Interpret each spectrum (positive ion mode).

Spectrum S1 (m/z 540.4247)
540.4201   4.8 [C31H58NO6+ precursor]
510.3295   4.1
450.3044   3.2
422.3955   2.2
419.2744   3.9
418.2745   7.7
366.3349   4.3 [C23H44NO2+]
341.3251   20.9
340.3197   100.0 [C21H42NO2+]
336.0216   2.1
284.2662   7.8
283.2645   33.9
280.0860   2.6
259.2035   3.0
185.1357   2.5
179.0879   4.3
178.0838   10.5
Call: Ion formula probably C31H58NO6+. A better scan would help confirm this. Observed at 453 s.

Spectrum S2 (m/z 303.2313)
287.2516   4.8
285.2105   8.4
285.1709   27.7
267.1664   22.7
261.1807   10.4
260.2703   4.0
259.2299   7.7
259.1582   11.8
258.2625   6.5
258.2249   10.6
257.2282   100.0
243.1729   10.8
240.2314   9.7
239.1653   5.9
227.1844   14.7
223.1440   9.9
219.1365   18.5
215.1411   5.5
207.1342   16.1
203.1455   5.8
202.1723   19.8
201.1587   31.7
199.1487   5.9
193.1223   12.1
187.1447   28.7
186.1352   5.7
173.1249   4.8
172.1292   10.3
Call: Likely formula C20H30O2 ([M+H]+, ion C20H31O2+). Observed at 465 s.

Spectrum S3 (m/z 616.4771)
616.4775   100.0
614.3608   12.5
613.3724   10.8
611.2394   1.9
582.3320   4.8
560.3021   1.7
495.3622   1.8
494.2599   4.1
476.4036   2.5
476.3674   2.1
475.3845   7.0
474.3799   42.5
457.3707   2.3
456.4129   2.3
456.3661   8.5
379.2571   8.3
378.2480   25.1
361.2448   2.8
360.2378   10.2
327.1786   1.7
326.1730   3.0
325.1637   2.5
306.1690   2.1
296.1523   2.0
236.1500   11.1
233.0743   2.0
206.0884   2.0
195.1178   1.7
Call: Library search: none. Ranked ion formulas (unconfirmed): C34H66NO8+, score 0.57. If C34H66NO8+: peaks explained: 474.3799 C26H52NO6+, 456.3661 C26H50NO5+, 378.2480 C18H36NO7+, 360.2378 C18H34NO6+, 325.1637 C17H25O6+, 306.1690 C17H24NO4+, 236.1500 C10H22NO5+. Observed at 454 s.

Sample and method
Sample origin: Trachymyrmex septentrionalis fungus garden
Acquired on: maXis
Material: fungus garden
Method: C18 reversed phase, ESI, maXis Q-TOF
Extract: dichloromethane/methanol
Study: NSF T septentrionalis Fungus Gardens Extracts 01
